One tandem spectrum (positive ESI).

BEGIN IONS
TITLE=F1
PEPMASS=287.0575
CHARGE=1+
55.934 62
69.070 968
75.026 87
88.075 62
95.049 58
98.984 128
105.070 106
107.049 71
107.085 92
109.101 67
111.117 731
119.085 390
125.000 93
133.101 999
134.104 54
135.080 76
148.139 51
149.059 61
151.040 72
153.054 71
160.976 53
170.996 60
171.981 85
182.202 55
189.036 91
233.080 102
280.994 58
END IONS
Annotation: Fragments with one fitting formula: 133.101 C10H13+, 119.085 C9H11+, 107.085 C8H11+, 105.070 C8H9+, 69.070 C5H9+. Ranked ion formulas (unconfirmed): C12H15O6S+ 0.21. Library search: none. Retention 206 s.

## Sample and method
Listed for the study as a whole: Bacteria, Fungi
Mass spectrometer: Q Exactive Plus
Sample: material: wood shavings extract; method: reverse phase LC-MS/MS, Q Exactive Plus; extract: 50% methanol soak
Project: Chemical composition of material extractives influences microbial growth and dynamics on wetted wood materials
Tags: metabolomics, built environment, wood
